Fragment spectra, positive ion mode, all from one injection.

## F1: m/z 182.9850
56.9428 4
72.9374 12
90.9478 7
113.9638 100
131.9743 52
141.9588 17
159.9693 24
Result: Reads as inorganic or metal-containing ion. (p = 0.80). Retention time: 5.8 min.

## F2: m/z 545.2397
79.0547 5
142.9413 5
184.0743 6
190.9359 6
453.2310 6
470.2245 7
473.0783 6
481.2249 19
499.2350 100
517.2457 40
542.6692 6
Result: Mass differences fit CO to 517.2457, CH2O2 to 499.2350, CH2O2 + H2O to 481.2249. Small ions: 79.0547 C6H7+. Retention time: 5.8 min.

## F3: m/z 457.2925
95.0854 3 C7H11+
107.0854 7 C8H11+
109.1012 8 C8H13+
119.0852 3 C9H11+
121.1014 3 C9H13+
123.1166 4 C9H15+
125.0957 6 C8H13O+
143.1069 15 C8H15O2+
149.0964 33 C10H13O+
165.0910 6 C10H13O2+
189.1279 11 C13H17O+
415.2818 20 C24H40NaO4+ loss of C2H2O
416.2847 15
457.2922 100 C26H42NaO5+ (precursor)
Result: Ion C26H42NaO5+, likely [M+Na]+ of C26H42O5; structure open. (p = 0.75). Retention time: 5.8 min.

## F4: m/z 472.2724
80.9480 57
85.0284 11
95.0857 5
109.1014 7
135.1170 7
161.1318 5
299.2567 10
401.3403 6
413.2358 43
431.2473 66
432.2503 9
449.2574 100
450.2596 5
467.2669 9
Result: Small ions: 161.1318 C12H17+, 135.1170 C10H15+, 109.1014 C8H13+, 95.0857 C7H11+, 85.0284 C4H5O2+. Retention time: 5.8 min.

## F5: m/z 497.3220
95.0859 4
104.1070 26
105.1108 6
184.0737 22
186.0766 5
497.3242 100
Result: Small ions: 104.1070 C5H14NO+, 95.0859 C7H11+. Commonly read as 104.1070 (choline), though other structures fit. Retention time: 5.8 min.

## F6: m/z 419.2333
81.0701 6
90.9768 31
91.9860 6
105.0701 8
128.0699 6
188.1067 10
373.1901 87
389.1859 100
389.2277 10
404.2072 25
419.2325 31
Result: Small ions: 105.0701 C8H9+, 81.0701 C6H9+. Retention time: 5.8 min.

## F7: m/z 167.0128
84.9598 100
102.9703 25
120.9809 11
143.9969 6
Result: Reads as inorganic or metal-containing ion. (p = 0.80). Retention time: 5.9 min.

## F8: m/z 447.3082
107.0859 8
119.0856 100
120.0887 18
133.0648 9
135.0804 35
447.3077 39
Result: Small ions: 119.0856 C9H11+, 107.0859 C8H11+. Retention time: 5.9 min.

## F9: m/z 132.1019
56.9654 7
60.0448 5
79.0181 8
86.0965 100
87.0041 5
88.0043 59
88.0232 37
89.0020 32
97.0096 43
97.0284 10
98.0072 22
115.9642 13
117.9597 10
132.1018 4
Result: Ion C6H14NO2+, likely [M+H]+ of C6H13NO2; structure open. Some main peaks are unassigned, so the spectrum may be mixed. Retention time: 5.9 min.

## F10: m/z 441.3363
81.0701 30 C6H9+
95.0856 53 C7H11+
98.9843 42
107.0856 30 C8H11+
109.1015 39 C8H13+
121.1014 34 C9H13+
135.1169 28 C10H15+
149.0963 53 C10H13O+
155.0105 100
175.1481 26 C13H19+
177.1638 33 C13H21+
187.1486 27 C14H19+
189.1641 24 C14H21+
299.2581 49 C18H35O3+
Result: The ion is C29H45O3+. (p = 1.00). Retention time: 5.9 min.

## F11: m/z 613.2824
107.0857 6 C8H11+
126.0222 36 C2H8NO3S+
159.1171 7 C12H15+
192.0654 8 C10H10NO3+
199.1494 5
208.0635 6 C7H14NO4S+
209.1331 20
227.1436 8 C16H19O+
319.2426 13
337.2521 56
462.2672 100
463.2699 19
480.2774 37
498.2880 17
Result: [M+NH4]+ of C26H45NO10S2; a weak lead is 3-Sulfocholyltaurine, CC(CCC(=O)NCCS(=O)(=O)O)C1CCC2C3C(O)CC4CC(OS(=O)(=O)O)CCC4(C)C3CC(O)C12C or something close to it. (p = 0.52). Retention time: 5.9 min.
Ranked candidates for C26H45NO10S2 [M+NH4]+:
- 3-Sulfocholyltaurine, CC(CCC(=O)NCCS(=O)(=O)O)C1CCC2C3C(O)CC4CC(OS(=O)(=O)O)CCC4(C)C3CC(O)C12C 28%
- CC(CCC(=O)NCCS(=O)(=O)O)C1CCC2C3C(OS(=O)(=O)O)CC4CC(O)CCC4(C)C3CC(O)C12C 14%
- CC(CCC(=O)NCCS(=O)(=O)O)C1CCC2C3C(O)CC4CC(O)CCC4(C)C3CC(OS(=O)(=O)O)C12C (in silico) 3%
- something else 55%

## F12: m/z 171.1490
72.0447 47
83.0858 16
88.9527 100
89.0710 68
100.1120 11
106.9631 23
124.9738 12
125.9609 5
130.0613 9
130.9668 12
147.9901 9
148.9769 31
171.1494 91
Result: Ion C9H19N2O+, likely [M+H]+ of C9H18N2O; structure open. Retention time: 5.9 min.

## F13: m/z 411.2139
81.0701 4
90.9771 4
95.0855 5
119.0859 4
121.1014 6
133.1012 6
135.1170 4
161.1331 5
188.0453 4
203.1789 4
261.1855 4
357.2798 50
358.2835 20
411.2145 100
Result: Tentative composition C23H32NaO5+. A better scan would help confirm this. Retention time: 6.0 min.

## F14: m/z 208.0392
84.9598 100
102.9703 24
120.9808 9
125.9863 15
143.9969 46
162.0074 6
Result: Probably not a sample metabolite as such: calcium adduct ion, CaC7H10N3O2+. (p = 0.80). Retention time: 6.0 min.

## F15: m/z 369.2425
57.0703 2 C4H9+
83.0494 23 C5H7O+
97.0651 5 C6H9O+
105.0703 11 C8H9+
137.0956 2 C9H13O+
173.0954 3 C12H13O+
183.1165 3 C14H15+
195.1167 3 C15H15+
197.1311 2
213.1277 4 C15H17O+
214.1358 3 C15H18O+•
241.1583 3 C17H21O+
313.1192 17
369.2424 100 C24H33O3+ (precursor)
Result: Tentative composition C24H33O3+. (p = 0.69). Retention time: 6.0 min.

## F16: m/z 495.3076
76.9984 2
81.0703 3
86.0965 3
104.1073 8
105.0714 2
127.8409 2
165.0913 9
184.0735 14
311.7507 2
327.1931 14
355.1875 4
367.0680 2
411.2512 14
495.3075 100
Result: Small ions: 104.1073 C5H14NO+, 86.0965 C5H12N+, 81.0703 C6H9+. Commonly read as 104.1073 (choline), though other structures fit. Ranked ion formulas (unconfirmed): C26H43N2O7+ 0.12. Retention time: 6.0 min.

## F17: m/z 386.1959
60.0813 5
83.0494 6 C5H7O+
85.0285 91 C4H5O2+
95.0856 6 C7H11+
105.0700 100 C8H9+
111.0441 18 C6H7O2+
121.0650 15 C8H9O+
249.1121 8 C14H17O4+
313.1195 7
Result: Tentative composition C22H28NO5+. (p = 0.73). Retention time: 6.0 min.

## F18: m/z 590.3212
63.0640 5
86.0965 23 C5H12N+
99.1231 7
104.1071 100 C5H14NO+
146.9816 10 C2H5NaO4P+
238.2908 6
301.1535 27 C13H27NaO4P+
328.9600 7
356.4383 7
410.9746 7
475.8925 7
531.2481 27 C27H41NaO7P+ loss of C3H9N
Result: Tentatively the lipid LPC 22:6 (C30H50NO7P, [M+Na]+). (p = 0.58). Retention time: 6.1 min.

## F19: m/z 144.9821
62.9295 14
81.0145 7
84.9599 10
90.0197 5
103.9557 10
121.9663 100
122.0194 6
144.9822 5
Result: Reads as inorganic or metal-containing ion. (p = 0.80). Retention time: 6.1 min.

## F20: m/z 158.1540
55.9348 4
57.0704 8 C4H9+
90.9476 2
90.9767 14
102.0914 39 C5H12NO+ loss of C4H8
112.1123 3 C7H14N+ loss of C2H6O
116.1069 2 C6H14NO+ loss of C3H6
125.0026 3
125.9613 2
128.9507 7
135.9455 3
146.9613 5
153.9561 2
158.1541 100 C9H20NO+ (precursor)
Result: Ion C9H20NO+, likely [M+H]+ of C9H19NO; structure open. (p = 0.88). Retention time: 6.1 min.
Ranked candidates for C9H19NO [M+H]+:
- 3-methyl-N-(2-methylpropyl)butanamide, CC(C)CNC(=O)CC(C)C 6%
- N-(2-methylpropyl)pentanamide, CCCCC(=O)NCC(C)C 6%
- N,N-dibutylformamide, CCCCN(C=O)CCCC 5%
- something else 83%

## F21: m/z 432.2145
119.0858 19 C9H11+
133.0650 22 C9H9O+
166.1264 4
195.8614 4
289.8788 4
338.3120 4
345.9641 3
390.4542 4
432.2148 100 C25H31NNaO4+ (precursor)
Result: Ion C25H31NNaO4+, likely [M+Na]+ of C25H31NO4; structure open. Another ion of the same compound would help confirm this. (p = 0.85). Retention time: 6.1 min.

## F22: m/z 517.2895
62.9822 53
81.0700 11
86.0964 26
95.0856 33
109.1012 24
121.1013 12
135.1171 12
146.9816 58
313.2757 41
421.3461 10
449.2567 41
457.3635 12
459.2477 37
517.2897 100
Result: Small ions: 135.1171 C10H15+, 121.1013 C9H13+, 109.1012 C8H13+, 95.0856 C7H11+, 86.0964 C5H12N+, 81.0700 C6H9+. Commonly read as 86.0964 (leucine or isoleucine immonium), though other structures fit. Retention time: 6.1 min.

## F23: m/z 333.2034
134.8777 3
135.8700 3
149.0596 26 C9H9O2+
276.8688 3
333.2036 100 C18H30NaO4+ (precursor)
Result: Tentative composition C18H30NaO4+. A better scan would help confirm this. (p = 0.69). Retention time: 6.1 min.
Ranked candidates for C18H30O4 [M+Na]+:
- 4-hydroxy-6-(2-hydroxytridecyl)-pyran-2-one, CCCCCCCCCCCC(O)Cc1cc(O)cc(=O)o1 7%
- Hygrophorone C12, CCCCCCCCCCCCC(=O)C1(O)C(=O)C=CC1O 3%
- something else 90%

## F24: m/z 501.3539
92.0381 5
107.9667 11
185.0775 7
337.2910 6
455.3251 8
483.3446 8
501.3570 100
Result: Tentative composition C29H50NaO5+. A better scan would help confirm this. Retention time: 6.1 min.

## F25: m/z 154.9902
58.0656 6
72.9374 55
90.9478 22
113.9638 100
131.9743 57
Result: Reads as inorganic or metal-containing ion. (p = 0.80). Retention time: 6.2 min.

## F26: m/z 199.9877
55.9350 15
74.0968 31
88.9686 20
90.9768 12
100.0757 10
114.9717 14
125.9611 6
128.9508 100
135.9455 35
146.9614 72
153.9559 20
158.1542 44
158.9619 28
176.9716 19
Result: Reads as inorganic or metal-containing ion. (p = 0.80). Retention time: 6.2 min.

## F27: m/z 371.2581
81.0701 9 C6H9+
93.0701 13 C7H9+
95.0856 11 C7H11+
97.0647 6 C6H9O+
105.0703 9 C8H9+
107.0857 10 C8H11+
135.1168 12 C10H15+
149.0963 9 C10H13O+
161.0965 13 C11H13O+
175.1119 12 C12H15O+
199.1482 5 C15H19+
217.1586 10 C15H21O+
235.1693 47 C15H23O2+
371.2589 100 C24H35O3+ (precursor)
Result: Likely 3-oxochola-4,6-dien-24-oate, CC(CCC(=O)O)C1CCC2C3C=CC4=CC(=O)CCC4(C)C3CCC12C (C24H34O3, [M+H]+). Likely class: Steroids and steroid derivatives. (p = 0.84). Retention time: 6.2 min.
Ranked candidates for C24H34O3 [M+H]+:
- 3-oxochola-4,6-dien-24-oate, CC(CCC(=O)O)C1CCC2C3C=CC4=CC(=O)CCC4(C)C3CCC12C 84%
- C=CCC1CC2=CC(=O)CCC2(C)C2CCC3(C)C(CC(=O)O)CCC3C12 3%
- something else 13%

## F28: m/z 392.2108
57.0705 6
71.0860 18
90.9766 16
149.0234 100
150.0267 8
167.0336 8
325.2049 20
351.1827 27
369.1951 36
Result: Small ions: 71.0860 C5H11+, 57.0705 C4H9+. Retention time: 6.2 min.

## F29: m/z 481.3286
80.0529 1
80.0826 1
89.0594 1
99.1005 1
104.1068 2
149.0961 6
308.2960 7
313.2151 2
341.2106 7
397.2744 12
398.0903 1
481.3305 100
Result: Small ions: 104.1068 C5H14NO+, 89.0594 C4H9O2+. Retention time: 6.3 min.
